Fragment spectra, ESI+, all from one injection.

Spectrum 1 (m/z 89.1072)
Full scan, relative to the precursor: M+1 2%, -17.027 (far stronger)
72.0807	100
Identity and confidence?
Ion formula C4H13N2+; adduct and structure open. This scan alone may not settle the call. Observed at 873 s. Energy setting: 50.
Peak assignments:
- m/z 72.0807 C4H10N+
Chance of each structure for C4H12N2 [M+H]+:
- Putrescine, NCCCCN, p=14%
- 1,1-Dimethylethylenediamine, CN(C)CCN, p=4%
- N'-methylpropane-1,3-diamine, CNCCCN, p=3%
- N-Ethylethylenediamine, CCNCCN, p=3%
- something else, p=76%

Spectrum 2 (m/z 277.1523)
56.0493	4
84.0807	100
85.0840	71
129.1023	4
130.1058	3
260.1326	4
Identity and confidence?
Best ion formula, uncertain: C13H22N2NaO3+. Another ion of the same compound would help confirm this. The spectrum may be mixed. Observed at 873 s. Energy setting: 50.
Peak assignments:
- m/z 84.0807 C5H10N+

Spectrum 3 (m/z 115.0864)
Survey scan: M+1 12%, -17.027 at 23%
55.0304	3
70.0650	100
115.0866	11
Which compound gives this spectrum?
Ion C5H11N2O+, likely [M+H]+ of C5H10N2O; structure open. This scan alone may not settle the call. Observed at 871 s. Energy setting: 50.
Peak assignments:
- m/z 70.0650 C4H8N+
- m/z 115.0866 precursor
Chance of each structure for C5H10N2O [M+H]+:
- prolinamide, NC(=O)C1CCCN1, p=29%
- 3-aminopiperidin-2-one, NC1CCCNC1=O, p=3%
- something else, p=68%

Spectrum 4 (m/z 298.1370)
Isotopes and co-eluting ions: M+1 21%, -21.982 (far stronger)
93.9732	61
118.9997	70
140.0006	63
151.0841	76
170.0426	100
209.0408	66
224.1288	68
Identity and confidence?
Best ion formula, uncertain: C11H21N3NaO5+. This scan alone may not settle the call. Observed at 873 s. Energy setting: 50.
Peak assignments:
- m/z 151.0841 C6H12N2NaO+
- m/z 170.0426 C5H9NNaO4+

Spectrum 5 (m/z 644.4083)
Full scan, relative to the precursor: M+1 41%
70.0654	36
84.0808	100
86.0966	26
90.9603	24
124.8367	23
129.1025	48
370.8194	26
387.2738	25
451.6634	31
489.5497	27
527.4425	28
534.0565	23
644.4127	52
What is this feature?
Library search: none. No confident formula. Fragments with one fitting formula: 129.1025 C6H13N2O+, 86.0966 C5H12N+, 84.0808 C5H10N+, 70.0654 C4H8N+. Observed at 871 s. Energy setting: 50.

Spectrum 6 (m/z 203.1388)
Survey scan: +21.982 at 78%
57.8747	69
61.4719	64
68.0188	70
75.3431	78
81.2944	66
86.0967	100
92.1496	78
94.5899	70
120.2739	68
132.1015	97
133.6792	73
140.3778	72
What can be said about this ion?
Ion C9H19N2O3+, likely [M+H]+ of C9H18N2O3; structure open. Much of the strong signal is not assigned to this ion. Observed at 874 s. Energy setting: 50.

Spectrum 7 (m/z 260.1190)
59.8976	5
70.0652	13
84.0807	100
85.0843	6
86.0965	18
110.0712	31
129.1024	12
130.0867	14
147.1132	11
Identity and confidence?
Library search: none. No confident formula. Fragments with one fitting formula: 147.1132 C6H15N2O2+, 129.1024 C6H13N2O+, 110.0712 C5H8N3+, 70.0652 C4H8N+. The spectrum may be mixed. Observed at 870 s. Energy setting: 50.

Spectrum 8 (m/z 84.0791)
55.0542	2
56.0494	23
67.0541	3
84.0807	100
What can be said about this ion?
Ion C5H10N+, likely [M+H]+ of C5H9N; structure open. Observed at 874 s. Energy setting: 50.
Peak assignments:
- m/z 55.0542 C4H7+
- m/z 56.0494 C3H6N+
- m/z 67.0541 C5H7+
- m/z 84.0807 precursor
Chance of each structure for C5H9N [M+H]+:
- Pentanenitrile, CCCCC#N, p=11%
- 2-ethyl-3-methyl-2H-azirine, CCC1N=C1C, p=5%
- 2-Methylbutyronitrile, CCC(C)C#N, p=5%
- something else, p=79%

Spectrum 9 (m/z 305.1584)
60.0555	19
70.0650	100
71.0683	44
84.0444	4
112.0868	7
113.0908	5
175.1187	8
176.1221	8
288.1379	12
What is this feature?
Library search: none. No confident formula. Fragments with one fitting formula: 112.0868 C5H10N3+, 70.0650 C4H8N+. The spectrum may be mixed. Observed at 873 s. Energy setting: 50.

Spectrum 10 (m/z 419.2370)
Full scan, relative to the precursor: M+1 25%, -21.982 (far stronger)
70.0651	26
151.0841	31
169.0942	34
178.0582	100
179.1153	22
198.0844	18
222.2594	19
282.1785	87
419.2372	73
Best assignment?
Ion C18H32N6NaO4+, likely [M+Na]+ of C18H32N6O4; structure open. Observed at 870 s. Energy setting: 50.
Peak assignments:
- m/z 70.0651 C4H8N+
- m/z 151.0841 C6H12N2NaO+
- m/z 169.0942 C6H14N2NaO2+
- m/z 178.0582 C6H9N3NaO2+
- m/z 179.1153 C8H16N2NaO+
- m/z 198.0844 C6H13N3NaO3+
- m/z 282.1785 C12H25N3NaO3+
- m/z 419.2372 precursor
Chance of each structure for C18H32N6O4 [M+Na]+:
- CCC(C)C(NC(=O)C(N)CCCCN)C(=O)NC(Cc1cnc[nH]1)C(=O)O, p=7%
- CC(C)CC(N)C(=O)NC(CCCCN)C(=O)NC(Cc1cnc[nH]1)C(=O)O, p=4%
- CC(C)CC(NC(=O)C(N)CCCCN)C(=O)NC(Cc1cnc[nH]1)C(=O)O, p=3%
- something else, p=86%

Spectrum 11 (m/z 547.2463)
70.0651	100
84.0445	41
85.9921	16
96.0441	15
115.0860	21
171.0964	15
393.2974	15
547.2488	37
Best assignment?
Ion C20H35N8O10+, likely [M+H]+ of C20H34N8O10; structure open. This scan alone may not settle the call. Observed at 874 s. Energy setting: 50.
Peak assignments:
- m/z 70.0651 C4H8N+
- m/z 84.0445 C4H6NO+
- m/z 96.0441 C5H6NO+
- m/z 115.0860 C5H11N2O+
- m/z 547.2488 precursor

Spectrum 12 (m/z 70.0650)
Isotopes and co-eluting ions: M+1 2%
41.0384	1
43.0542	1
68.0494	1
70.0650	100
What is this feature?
Ion formula C4H8N+; adduct and structure open. Observed at 874 s. Energy setting: 50.
Peak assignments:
- m/z 41.0384 C3H5+
- m/z 43.0542 C3H7+
- m/z 70.0650 precursor

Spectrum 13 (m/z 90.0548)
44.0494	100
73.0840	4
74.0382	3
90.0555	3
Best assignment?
Ion C3H8NO2+, likely [M+H]+ of C3H7NO2; structure open. Observed at 870 s. Energy setting: 50.
Peak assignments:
- m/z 44.0494 C2H6N+
- m/z 90.0555 precursor
Chance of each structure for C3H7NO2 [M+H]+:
- Alanine, CC(N)C(=O)O, p=34%
- Sarcosine, CNCC(=O)O, p=4%
- beta-Alanine, NCCC(=O)O, p=4%
- something else, p=58%

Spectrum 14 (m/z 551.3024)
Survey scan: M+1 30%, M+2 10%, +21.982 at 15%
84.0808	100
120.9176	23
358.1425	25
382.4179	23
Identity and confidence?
Best ion formula, uncertain: C22H43N6O10+. Another ion of the same compound would help confirm this. Observed at 872 s. Energy setting: 50.
Peak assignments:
- m/z 84.0808 C5H10N+

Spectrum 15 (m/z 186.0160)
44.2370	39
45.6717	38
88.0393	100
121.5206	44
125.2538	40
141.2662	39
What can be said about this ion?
Ion formula C3H9NO6P+; adduct and structure open. This scan alone may not settle the call. Much of the strong signal is not assigned to this ion. Observed at 870 s. Energy setting: 50.

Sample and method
Organism: Escherichia coli
Instrument: Thermo Orbitrap Exploris 240
Strain: clinical isolate
Time: 4 h
Material: culture supernatant
Dose: 4x MIC
Data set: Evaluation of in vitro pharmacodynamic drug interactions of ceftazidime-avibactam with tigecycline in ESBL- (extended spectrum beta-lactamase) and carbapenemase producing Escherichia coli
